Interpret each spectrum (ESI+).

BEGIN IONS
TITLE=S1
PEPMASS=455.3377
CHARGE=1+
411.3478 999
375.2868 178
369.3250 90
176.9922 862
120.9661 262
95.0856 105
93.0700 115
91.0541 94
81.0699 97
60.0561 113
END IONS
Neutral losses: CO2 to 411.3478. Fragments with one fitting formula: 95.0856 C7H11+, 93.0700 C7H9+, 91.0541 C7H7+, 81.0699 C6H9+. No formula scored well. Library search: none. Elutes at 411 s.

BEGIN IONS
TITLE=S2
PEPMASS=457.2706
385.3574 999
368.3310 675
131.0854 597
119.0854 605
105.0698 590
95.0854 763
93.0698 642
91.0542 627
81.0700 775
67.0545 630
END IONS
Fragments with one fitting formula: 131.0854 C10H11+, 119.0854 C9H11+, 105.0698 C8H9+, 95.0854 C7H11+, 93.0698 C7H9+, 91.0542 C7H7+, 81.0700 C6H9+, 67.0545 C5H7+. No formula scored well. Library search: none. Elutes at 373 s.

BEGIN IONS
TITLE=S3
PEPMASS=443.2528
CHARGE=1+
443.2528 999 C21H41NaO6P+ (precursor)
425.2415 73 C21H39NaO5P+ loss of H2O
363.2867 201 C21H40NaO3+ loss of HPO3
176.9922 14 C3H7NaO5P+
120.9660 181
105.0696 10 C8H9+
95.0853 15 C7H11+
81.0699 17 C6H9+
69.0701 15 C5H9+
67.0544 13 C5H7+
END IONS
Likely formula C21H41O6P ([M+Na]+, ion C21H41NaO6P+). Estimated probability 0.98. Elutes at 387 s.

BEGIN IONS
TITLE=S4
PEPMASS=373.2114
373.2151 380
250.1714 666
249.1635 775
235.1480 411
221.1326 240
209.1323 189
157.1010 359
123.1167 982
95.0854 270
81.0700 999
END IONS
Composition C17H35NaO5P+; not identified further. This ion alone may not settle the call. Elutes at 384 s.

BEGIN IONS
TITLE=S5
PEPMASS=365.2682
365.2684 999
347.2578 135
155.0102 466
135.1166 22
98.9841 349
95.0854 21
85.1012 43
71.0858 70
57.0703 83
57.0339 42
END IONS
Composition C22H37O4+; not identified further. This scan alone may not settle the call. Elutes at 390 s.

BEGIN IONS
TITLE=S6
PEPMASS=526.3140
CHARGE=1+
354.3001 84 C21H40NO3+
341.3048 999 C21H41O3+
155.0103 290 C3H8O5P+
106.0498 289 C3H8NO3+
98.9841 91 H4O4P+
95.0854 119 C7H11+
88.0393 543 C3H6NO2+
71.0858 111 C5H11+
60.0448 81 C2H6NO+
57.0703 128 C4H9+
END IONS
Tentatively the lipid LPS 18:0 (C24H48NO9P, [M+H]+). Estimated probability 0.70. Elutes at 393 s.

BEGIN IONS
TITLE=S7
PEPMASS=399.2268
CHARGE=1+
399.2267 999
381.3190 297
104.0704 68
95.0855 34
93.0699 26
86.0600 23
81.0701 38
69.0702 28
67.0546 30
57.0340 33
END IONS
Fragments with one fitting formula: 104.0704 C4H10NO2+, 95.0855 C7H11+, 93.0699 C7H9+, 86.0600 C4H8NO+, 81.0701 C6H9+, 69.0702 C5H9+, 67.0546 C5H7+. No formula scored well. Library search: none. Elutes at 387 s.

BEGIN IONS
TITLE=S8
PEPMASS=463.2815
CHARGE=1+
291.2679 546 C20H35O+
273.2574 560 C20H33+
155.0104 999 C3H8O5P+
133.1011 276 C10H13+
109.1012 288 C8H13+
105.0699 320 C8H9+
98.9841 820 H4O4P+
95.0855 541 C7H11+
93.0698 273 C7H9+
81.0700 490 C6H9+
END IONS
Likely formula C23H43O7P ([M+H]+, ion C23H44O7P+). Likely class: Glycerophospholipids. Estimated probability 0.87. Elutes at 375 s.

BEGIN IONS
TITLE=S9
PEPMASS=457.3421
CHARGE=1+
385.3574 999 C26H45N2+ loss of C2O3
368.3310 565 C26H42N+ loss of C2H3NO3
131.0854 568 C10H11+
105.0698 473 C8H9+
95.0855 715 C7H11+
93.0698 684 C7H9+
91.0542 574 C7H7+
81.0700 780 C6H9+
79.0544 587 C6H7+
67.0545 562 C5H7+
END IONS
Tentative composition C28H45N2O3+. Estimated probability 0.53. Elutes at 384 s.

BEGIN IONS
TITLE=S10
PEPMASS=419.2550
173.0209 389 C3H10O6P+
149.1324 343 C11H17+
135.1167 424 C10H15+
121.1011 450
109.1011 630 C8H13+
98.9841 938 H4O4P+
95.0855 999 C7H11+
93.0698 362 C7H9+
81.0700 842 C6H9+
67.0546 503 C5H7+
END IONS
Tentatively the lipid LPA O-18:3 (C21H39O6P, [M+H]+). Estimated probability 0.51. Elutes at 372 s.

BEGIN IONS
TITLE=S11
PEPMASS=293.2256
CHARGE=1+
293.2267 999 C22H29+ (precursor)
223.1481 501 C17H19+ loss of C5H10
209.1324 331 C16H17+ loss of C6H12
195.1166 551 C15H15+ loss of C7H14
181.1010 663 C14H13+
155.0103 188
98.9841 124
95.0856 97 C7H11+
83.0856 199 C6H11+
69.0702 92 C5H9+
END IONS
Tentative composition C22H29+. Estimated probability 0.54. Elutes at 385 s.

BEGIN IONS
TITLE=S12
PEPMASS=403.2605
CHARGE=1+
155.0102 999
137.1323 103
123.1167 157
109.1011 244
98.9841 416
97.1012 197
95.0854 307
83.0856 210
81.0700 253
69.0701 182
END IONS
Fragments with one fitting formula: 137.1323 C10H17+, 123.1167 C9H15+, 109.1011 C8H13+, 97.1012 C7H13+, 95.0854 C7H11+, 83.0856 C6H11+, 81.0700 C6H9+, 69.0701 C5H9+. Candidate ion formulas, none certain: C21H40O5P+, score 0.17. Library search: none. Elutes at 392 s.

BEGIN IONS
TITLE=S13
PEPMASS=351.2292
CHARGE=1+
155.0102 999 C3H8O5P+
98.9841 848 H4O4P+
85.1012 99 C6H13+
71.0858 155 C5H11+
57.0703 185 C4H9+
57.0340 92 C3H5O+
END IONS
Likely formula C17H35O5P ([M+H]+, ion C17H36O5P+). Estimated probability 0.81. Elutes at 383 s.
Candidates for C17H35O5P [M+H]+, with the chance of each: 0.08 CCCCCCCCCCCCCCOCC1COP(=O)(O)O1 (in silico); 0.03 CCCCCCCCCCCCCCOP1(=O)OCC(CO)O1 (in silico); 0.89 none of these

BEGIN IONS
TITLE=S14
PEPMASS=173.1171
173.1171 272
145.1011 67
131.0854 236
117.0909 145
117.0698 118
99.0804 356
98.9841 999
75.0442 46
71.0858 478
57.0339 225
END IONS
Composition C9H17O3+; not identified further. Elutes at 383 s.

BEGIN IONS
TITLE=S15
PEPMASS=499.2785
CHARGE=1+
499.2823 304 C24H45NaO7P+ (precursor)
481.2686 985 C24H43NaO6P+ loss of H2O
401.3010 166
195.0027 998 C3H9NaO6P+
176.9922 999 C3H7NaO5P+
120.9659 177
105.0698 305 C8H9+
95.0854 131 C7H11+
91.0542 180 C7H7+
81.0699 125 C6H9+
END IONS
Tentative composition C24H45NaO7P+. This ion alone may not settle the call. Estimated probability 0.78. Elutes at 382 s.

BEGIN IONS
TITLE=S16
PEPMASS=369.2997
351.2293 999
277.2521 183 C19H33O+ loss of C3H8O3
121.1011 182
113.0962 160 C7H13O+
95.0855 328 C7H11+
93.0698 180 C7H9+
85.1012 169 C6H13+
81.0700 396 C6H9+
69.0702 171 C5H9+
67.0546 240 C5H7+
END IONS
Tentative composition C22H41O4+. Estimated probability 0.69. Elutes at 406 s.

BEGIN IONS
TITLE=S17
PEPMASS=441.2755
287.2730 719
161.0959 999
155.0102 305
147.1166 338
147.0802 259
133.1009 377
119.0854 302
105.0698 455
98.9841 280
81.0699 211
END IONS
Fragments with one fitting formula: 147.1166 C11H15+, 133.1009 C10H13+, 119.0854 C9H11+, 105.0698 C8H9+, 81.0699 C6H9+. Candidate ion formulas, none certain: C26H37N2O4+, score 0.13; C24H42O5P+, score 0.13. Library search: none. Elutes at 388 s.

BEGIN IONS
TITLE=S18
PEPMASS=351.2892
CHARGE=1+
351.2892 999 C22H39O3+ (precursor)
129.0545 237 C6H9O3+
117.0545 200 C5H9O3+
109.1011 194 C8H13+
97.1012 107 C7H13+
95.0855 494 C7H11+
83.0856 117 C6H11+
81.0700 314 C6H9+
67.0545 105 C5H7+
57.0339 135 C3H5O+
END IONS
Likely formula C22H40O4 ([M+H-H2O]+, ion C22H39O3+). Likely class: Glycerolipids. Estimated probability 0.74. Elutes at 408 s.

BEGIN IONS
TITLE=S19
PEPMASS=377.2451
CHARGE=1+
155.0103 999 C5H8KO3+
111.1168 153 C8H15+
98.9841 535 C2H4KO2+
97.1012 298 C7H13+
85.1012 48 C6H13+
83.0856 287 C6H11+
71.0858 107 C5H11+
69.0702 350 C5H9+
57.0703 144 C4H9+
55.0547 131 C4H7+
END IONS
Tentative composition C21H38KO3+. This ion alone may not settle the call. Estimated probability 0.85. Elutes at 388 s.

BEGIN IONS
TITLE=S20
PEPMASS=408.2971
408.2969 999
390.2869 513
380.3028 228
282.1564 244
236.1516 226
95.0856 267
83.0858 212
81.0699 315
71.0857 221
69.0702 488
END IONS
Tentative composition C28H39O2+. What was isolated is the M+1 isotope of that ion. Estimated probability 0.70. Elutes at 398 s.

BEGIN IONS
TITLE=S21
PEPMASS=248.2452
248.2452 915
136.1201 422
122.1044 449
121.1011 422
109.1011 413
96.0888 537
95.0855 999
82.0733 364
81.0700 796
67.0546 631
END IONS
Tentative composition C18H31+. What was isolated is the M+1 isotope of that ion. Estimated probability 0.62. Elutes at 372 s.

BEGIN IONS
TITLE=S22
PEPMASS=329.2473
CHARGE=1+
329.2472 999 C22H33O2+ (precursor)
173.1324 145 C13H17+
159.1168 163 C12H15+
145.1010 235 C11H13+
131.0854 309 C10H11+
119.0855 127 C9H11+
117.0698 348 C9H9+
95.0855 130 C7H11+
91.0542 139 C7H7+
81.0700 119 C6H9+
END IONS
Probably FA 22:5;O, C22H34O3, as [M+H-H2O]+. Estimated probability 0.84. Elutes at 394 s.

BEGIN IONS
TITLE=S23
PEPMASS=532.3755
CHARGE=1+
532.3757 244 C28H55NO6P+ (precursor)
240.0993 80 C8H19NO5P+
184.0734 248 C5H15NO4P+
181.0259 94 C5H10O5P+
124.9997 177 C2H6O4P+
116.1070 73 C6H14NO+
104.1069 999 C5H14NO+
98.0963 57 C6H12N+
86.0965 298 C5H12N+
60.0812 59 C3H10N+
END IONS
Tentatively the lipid LPC O-20:3 (C28H54NO6P, [M+H]+). Estimated probability 0.78. Elutes at 411 s.

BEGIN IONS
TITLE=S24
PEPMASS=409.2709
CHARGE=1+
155.0102 999 C3H8O5P+
111.1167 57 C8H15+
98.9841 464 H4O4P+
97.1011 119 C7H13+
83.0856 120 C6H11+
69.0701 115 C5H9+
57.0703 53 C4H9+
57.0339 42 C3H5O+
55.0546 40 C4H7+
END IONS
Likely formula C20H41O6P ([M+H]+, ion C20H42O6P+). Estimated probability 0.86. Elutes at 390 s.

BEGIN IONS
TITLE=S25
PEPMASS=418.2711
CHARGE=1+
368.2397 195
155.0102 999 C4H8ClO4+
123.1166 192 C9H15+
121.1010 290
109.1010 373 C8H13+
98.9841 648 CH4ClO3+
95.0855 647 C7H11+
93.0700 214 C7H9+
81.0700 581 C6H9+
67.0545 328 C5H7+
END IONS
Tentative composition C22H41ClNO4+. This ion alone may not settle the call. Estimated probability 0.67. Elutes at 384 s.

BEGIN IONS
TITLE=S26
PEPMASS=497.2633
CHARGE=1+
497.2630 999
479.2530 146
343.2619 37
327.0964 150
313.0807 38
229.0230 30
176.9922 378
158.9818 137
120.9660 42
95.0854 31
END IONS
Neutral losses: H2O to 479.2530. Fragments with one fitting formula: 95.0854 C7H11+. Candidate ion formulas, none certain: C24H43NaO7P+, score 0.24. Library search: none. Elutes at 368 s.

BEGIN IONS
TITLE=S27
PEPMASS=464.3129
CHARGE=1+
173.0208 405 C3H10O6P+
155.0104 156 C3H8O5P+
109.1011 188 C8H13+
98.9841 447 H4O4P+
97.1012 157 C7H13+
95.0855 302 C7H11+
83.0855 149 C6H11+
81.0700 305 C6H9+
67.0545 145 C5H7+
62.0604 999 C2H8NO+
END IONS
Tentatively the lipid LPE O-18:2 (C23H46NO6P, [M+H]+). Estimated probability 0.55. Elutes at 369 s.

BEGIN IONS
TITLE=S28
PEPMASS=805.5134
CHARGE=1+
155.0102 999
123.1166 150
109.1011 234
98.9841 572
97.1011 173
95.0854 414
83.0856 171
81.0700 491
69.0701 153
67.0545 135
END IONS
Fragments with one fitting formula: 123.1166 C9H15+, 109.1011 C8H13+, 97.1011 C7H13+, 95.0854 C7H11+, 83.0856 C6H11+, 81.0700 C6H9+, 69.0701 C5H9+, 67.0545 C5H7+. No formula scored well. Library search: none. Elutes at 393 s.

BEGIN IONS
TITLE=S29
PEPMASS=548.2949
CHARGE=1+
548.2963 354 C24H48NNaO9P+ (precursor)
461.2636 999 C21H43NaO7P+ loss of C3H5NO2
443.2529 448 C21H41NaO6P+
341.3047 744 C21H41O3+
207.9979 638 C3H8NNaO6P+
195.0022 199 C3H9NaO6P+
120.9659 365
102.0549 672 C4H8NO2+
95.0855 120 C7H11+
56.0499 133 C3H6N+
END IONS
Tentatively the lipid LPS 18:0 (C24H48NO9P, [M+Na]+). Estimated probability 0.64. Elutes at 396 s.

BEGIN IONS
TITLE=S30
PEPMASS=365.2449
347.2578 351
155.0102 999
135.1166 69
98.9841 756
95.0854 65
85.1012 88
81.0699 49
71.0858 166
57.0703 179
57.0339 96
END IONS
Fragments with one fitting formula: 135.1166 C10H15+, 95.0854 C7H11+, 85.1012 C6H13+, 71.0858 C5H11+. No formula scored well. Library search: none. Elutes at 390 s.

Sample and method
Source given for the study: environmental samples
Instrument: Q Exactive
This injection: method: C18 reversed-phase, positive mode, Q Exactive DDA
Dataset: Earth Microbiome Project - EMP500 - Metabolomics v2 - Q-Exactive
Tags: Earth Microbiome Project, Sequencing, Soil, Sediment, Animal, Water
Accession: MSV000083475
